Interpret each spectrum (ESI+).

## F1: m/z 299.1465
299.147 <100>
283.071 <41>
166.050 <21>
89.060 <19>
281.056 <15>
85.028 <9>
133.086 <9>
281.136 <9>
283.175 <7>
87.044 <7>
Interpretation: Mass differences fit H2O to 281.136. By mass alone: 133.086 C6H13O3+, 89.060 C4H9O2+, 87.044 C4H7O2+, 85.028 C4H5O2+. tR 77 s.

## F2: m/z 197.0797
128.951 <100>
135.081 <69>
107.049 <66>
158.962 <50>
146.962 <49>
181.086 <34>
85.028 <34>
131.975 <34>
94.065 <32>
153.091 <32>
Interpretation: By mass alone: 135.081 C9H11O+, 107.049 C7H7O+, 94.065 C6H8N+, 85.028 C4H5O2+. tR 78 s.

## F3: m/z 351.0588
263.079 <100> [C14H12N2NaO2+ loss of C2O4]
307.069 <32> [C15H12N2NaO4+ loss of CO2]
264.082 <19>
351.058 <10> [C16H12N2NaO6+ precursor]
333.049 <8> [C16H10N2NaO5+ loss of H2O]
308.073 <5>
Interpretation: Ion C16H12N2NaO6+, likely [M+Na]+ of C16H12N2O6; structure open. This ion alone may not settle the call. Confidence 0.88. tR 78 s.

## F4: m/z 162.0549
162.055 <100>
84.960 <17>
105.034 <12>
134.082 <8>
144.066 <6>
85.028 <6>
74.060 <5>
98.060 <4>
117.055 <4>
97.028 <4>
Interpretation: Ion formula probably C9H8NO2+. tR 79 s.

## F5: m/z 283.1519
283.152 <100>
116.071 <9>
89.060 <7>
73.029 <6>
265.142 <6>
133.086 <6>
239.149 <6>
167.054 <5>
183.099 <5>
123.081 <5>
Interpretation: Ion formula probably C13H24NaO5+. This spectrum alone may not be enough to confirm it. tR 80 s.

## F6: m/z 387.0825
369.072 <100> [C18H13N2O7+ loss of H2O]
387.083 <38> [C18H15N2O8+ precursor]
351.061 <37> [C18H11N2O6+ loss of 2 H2O]
370.075 <21>
333.051 <9>
352.064 <7>
Interpretation: Ion C18H15N2O8+, likely [M+H]+ of C18H14N2O8; structure open. Confidence 0.77. tR 81 s.

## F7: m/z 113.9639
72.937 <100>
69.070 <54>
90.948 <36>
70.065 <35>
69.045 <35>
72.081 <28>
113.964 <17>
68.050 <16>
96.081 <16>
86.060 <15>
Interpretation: Reads as iron adduct ion (FeC2H4NO+). Confidence 0.97. tR 82 s.

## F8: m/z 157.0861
97.065 <100> [C6H9O+ loss of C2H4O2]
69.070 <30> [C5H9+ loss of C3H4O3]
125.003 <28>
111.081 <27> [C7H11O+ loss of CH2O2]
106.992 <25>
128.951 <16>
95.086 <13> [C7H11+ loss of CH2O3]
93.070 <12> [C7H9+ loss of CH2O2 + H2O]
97.008 <10>
139.076 <10> [C8H11O2+ loss of H2O]
Interpretation: Ion C8H13O3+, likely [M+H]+ of C8H12O3; structure open. Confidence 0.75. tR 83 s.

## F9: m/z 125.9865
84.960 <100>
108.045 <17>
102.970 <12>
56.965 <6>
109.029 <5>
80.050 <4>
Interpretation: Reads as calcium adduct ion (CaC3H4NO2+). Confidence 0.65. tR 84 s.

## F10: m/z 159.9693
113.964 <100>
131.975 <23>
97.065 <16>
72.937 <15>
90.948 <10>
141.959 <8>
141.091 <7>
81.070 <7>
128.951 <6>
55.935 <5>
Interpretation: Reads as inorganic or metal-containing ion. Confidence 0.80. tR 84 s.

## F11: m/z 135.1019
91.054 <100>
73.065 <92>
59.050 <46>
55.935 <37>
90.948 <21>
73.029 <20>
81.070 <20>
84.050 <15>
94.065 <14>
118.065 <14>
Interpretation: Ion C6H15O3+, likely [M+H]+ of C6H14O3; structure open. tR 86 s.

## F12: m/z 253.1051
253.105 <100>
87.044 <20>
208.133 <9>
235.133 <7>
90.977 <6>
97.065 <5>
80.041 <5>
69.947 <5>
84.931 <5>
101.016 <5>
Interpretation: Composition C11H18NaO5+; not identified further. This ion alone may not settle the call. tR 86 s.

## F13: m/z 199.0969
95.049 <100> [C6H7O+]
181.086 <74> [C10H13O3+ loss of H2O]
128.951 <67>
153.091 <48> [C9H13O2+ loss of CH2O2]
135.081 <42> [C9H11O+ loss of CH2O2 + H2O]
163.075 <39> [C10H11O2+ loss of 2 H2O]
93.070 <29> [C7H9+]
131.974 <28>
158.962 <27>
139.076 <27> [C8H11O2+ loss of C2H4O2]
Interpretation: Ion formula probably C10H15O4+. Confidence 0.59. tR 88 s.

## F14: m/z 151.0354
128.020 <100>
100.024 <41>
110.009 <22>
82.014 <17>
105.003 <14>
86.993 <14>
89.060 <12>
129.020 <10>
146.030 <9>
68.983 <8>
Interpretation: Reads as magnesium adduct ion (MgC5H7N2O2+). Confidence 0.79. tR 88 s.

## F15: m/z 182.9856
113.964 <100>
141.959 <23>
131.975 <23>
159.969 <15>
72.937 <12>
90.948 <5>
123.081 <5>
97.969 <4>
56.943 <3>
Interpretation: Reads as inorganic or metal-containing ion. Confidence 0.80. tR 90 s.

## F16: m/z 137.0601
109.065 <100> [C7H9O+ loss of CO]
81.070 <63> [C6H9+ loss of C2O2]
91.054 <42> [C7H7+ loss of CH2O2]
137.060 <35> [C8H9O2+ precursor]
110.060 <18>
121.040 <17>
79.055 <12> [C6H7+ loss of C2H2O2]
119.050 <11> [C8H7O+ loss of H2O]
67.055 <10> [C5H7+ loss of C3H2O2]
128.951 <9>
Interpretation: Composition C8H9O2+; not identified further. A better scan would help confirm this. Confidence 0.97. tR 91 s.

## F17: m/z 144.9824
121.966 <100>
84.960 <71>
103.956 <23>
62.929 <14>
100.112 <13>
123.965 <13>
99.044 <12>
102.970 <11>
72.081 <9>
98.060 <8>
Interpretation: Reads as inorganic or metal-containing ion. A better scan would help confirm this. Confidence 0.78. tR 91 s.

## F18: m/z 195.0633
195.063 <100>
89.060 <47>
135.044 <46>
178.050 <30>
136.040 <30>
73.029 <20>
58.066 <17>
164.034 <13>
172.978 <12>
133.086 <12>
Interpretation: Ion formula probably C8H12NaO4+. This ion alone may not settle the call. tR 91 s.

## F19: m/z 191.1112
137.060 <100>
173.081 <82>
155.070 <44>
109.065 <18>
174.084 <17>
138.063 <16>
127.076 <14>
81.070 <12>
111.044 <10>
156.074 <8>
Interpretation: Ion C8H16NO4+, likely [M+NH4]+ of C8H12O4; structure open. The selected precursor is its M+1 isotope peak. Confidence 0.89. tR 92 s.

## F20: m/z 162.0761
84.960 <100>
105.034 <50>
134.081 <47> [C5H12NO3+ loss of CO]
85.028 <36> [C4H5O2+ loss of C2H7NO2]
162.076 <25> [C6H12NO4+ precursor]
117.055 <24> [C5H9O3+ loss of CH3NO]
102.970 <23>
117.980 <19>
69.034 <19> [C4H5O+ loss of C2H7NO3]
74.060 <19> [C3H8NO+ loss of C3H4O3]
Interpretation: Composition C6H12NO4+; not identified further. Confidence 0.99. tR 93 s.

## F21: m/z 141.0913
113.964 <100>
81.070 <74> [C6H9+ loss of C2H4O2]
95.086 <49> [C7H11+ loss of CH2O2]
97.065 <46> [C6H9O+ loss of C2H4O]
85.029 <36> [C4H5O2+ loss of C4H8]
123.081 <30> [C8H11O+ loss of H2O]
72.937 <29>
141.091 <20> [C8H13O2+ precursor]
131.975 <20>
56.943 <15>
Interpretation: Composition C8H13O2+; not identified further. Confidence 1.00. tR 93 s.

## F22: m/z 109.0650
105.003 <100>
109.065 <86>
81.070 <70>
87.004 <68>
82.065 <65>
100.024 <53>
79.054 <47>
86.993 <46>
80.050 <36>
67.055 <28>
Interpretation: Composition C7H9O+; not identified further. Some main peaks are unassigned, so the spectrum may be mixed. tR 93 s.

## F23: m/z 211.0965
149.060 <100> [C9H9O2+ loss of C2H6O2]
105.034 <55> [C7H5O+]
153.091 <14> [C9H13O2+ loss of C2H2O2]
109.065 <12> [C7H9O+]
93.070 <12> [C7H9+]
211.094 <11>
133.102 <11> [C10H13+ loss of CH2O4]
193.122 <10>
87.044 <10> [C4H7O2+]
150.063 <10>
Interpretation: Tentatively 2-(2-Hydroxyethoxy)ethyl benzoate, O=C(OCCOCCO)c1ccccc1 (C11H14O4, [M+H]+). Confidence 0.63. tR 95 s.
Possible structures for C11H14O4 [M+H]+ (probability): 0.63 2-(2-Hydroxyethoxy)ethyl benzoate, O=C(OCCOCCO)c1ccccc1; 0.37 none of these

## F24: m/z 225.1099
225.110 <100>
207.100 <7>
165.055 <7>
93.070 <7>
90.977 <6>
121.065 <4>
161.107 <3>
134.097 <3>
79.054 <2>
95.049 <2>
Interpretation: Mass differences fit H2O to 207.100. By mass alone: 161.107 C10H13N2+, 134.097 C9H12N+. tR 95 s.

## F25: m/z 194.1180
194.118 <100> [C11H16NO2+ precursor]
135.044 <47> [C8H7O2+ loss of C3H9N]
89.060 <34>
178.050 <16>
58.066 <11> [C3H8N+]
149.096 <10> [C10H13O+ loss of CH3NO]
170.973 <9>
133.086 <9>
135.081 <7> [C9H11O+ loss of C2H5NO]
109.959 <6>
Interpretation: Ion C11H16NO2+, likely [M+H]+ of C11H15NO2; structure open. Confidence 0.84. tR 97 s.

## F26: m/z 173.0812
137.060 <100> [C8H9O2+ loss of 2 H2O]
109.065 <83> [C7H9O+ loss of CH2O2 + H2O]
155.107 <56>
97.065 <45> [C6H9O+ loss of C2H4O3]
81.070 <42> [C6H9+ loss of C2H4O4]
127.076 <36> [C7H11O2+ loss of CH2O2]
156.102 <31>
95.086 <29> [C7H11+ loss of CH2O4]
99.044 <25> [C5H7O2+ loss of C3H6O2]
155.070 <23> [C8H11O3+ loss of H2O]
Interpretation: Ion C8H13O4+, likely [M+H]+ of C8H12O4; structure open. Confidence 0.74. tR 98 s.

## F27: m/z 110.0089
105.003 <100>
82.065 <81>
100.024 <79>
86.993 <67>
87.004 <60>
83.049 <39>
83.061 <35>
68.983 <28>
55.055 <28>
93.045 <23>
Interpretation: Reads as magnesium adduct ion (MgC3H4NO2+). Confidence 0.79. tR 100 s.

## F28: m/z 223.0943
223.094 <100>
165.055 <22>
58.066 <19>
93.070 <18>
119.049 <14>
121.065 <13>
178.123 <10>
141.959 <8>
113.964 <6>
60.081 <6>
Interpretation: Ion C10H16NaO4+, likely [M+Na]+ of C10H16O4; structure open. tR 102 s.

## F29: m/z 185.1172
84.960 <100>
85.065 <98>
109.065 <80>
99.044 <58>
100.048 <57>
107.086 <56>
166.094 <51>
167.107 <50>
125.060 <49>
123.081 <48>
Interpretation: Ion C10H17O3+, likely [M+H]+ of C10H16O3; structure open. Some main peaks are unassigned, so the spectrum may be mixed. tR 102 s.

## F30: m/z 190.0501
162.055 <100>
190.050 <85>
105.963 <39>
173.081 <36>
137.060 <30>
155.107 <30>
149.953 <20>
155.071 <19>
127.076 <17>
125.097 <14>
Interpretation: Tentatively Kynurenic acid, O=C(O)c1cc(=O)c2ccccc2[nH]1 (C10H7NO3, [M+H]+). Some main peaks are unassigned, so the spectrum may be mixed. tR 103 s.

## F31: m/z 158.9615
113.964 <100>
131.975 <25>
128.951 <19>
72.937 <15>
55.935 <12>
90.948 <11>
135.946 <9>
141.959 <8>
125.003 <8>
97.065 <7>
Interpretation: Reads as inorganic or metal-containing ion. Confidence 0.80. tR 104 s.

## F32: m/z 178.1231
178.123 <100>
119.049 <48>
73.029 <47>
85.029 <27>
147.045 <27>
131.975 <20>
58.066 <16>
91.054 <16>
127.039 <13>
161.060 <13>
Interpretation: Ion formula probably C11H16NO+. tR 107 s.

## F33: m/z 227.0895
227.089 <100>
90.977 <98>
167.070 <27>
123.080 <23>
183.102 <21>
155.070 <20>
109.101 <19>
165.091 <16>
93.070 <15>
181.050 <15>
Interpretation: Composition C9H16NaO5+; not identified further. This ion alone may not settle the call. tR 109 s.

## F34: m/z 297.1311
297.131 <100> [C13H22NaO6+ precursor]
87.044 <17> [C4H7O2+]
267.120 <15> [C12H20NaO5+ loss of CH2O]
89.060 <14> [C4H9O2+]
103.039 <13> [C4H7O3+]
232.923 <10>
281.136 <9>
279.040 <8>
277.695 <7>
249.110 <7> [C12H18NaO4+ loss of CH4O2]
Interpretation: Ion formula probably C13H22NaO6+. Confidence 0.61. tR 110 s.

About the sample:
Species: Homo sapiens
Instrument: Q Exactive
Study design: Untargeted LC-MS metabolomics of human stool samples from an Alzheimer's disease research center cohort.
This injection: material: stool
Data set: U19 Stanford ADRC Samples
MassIVE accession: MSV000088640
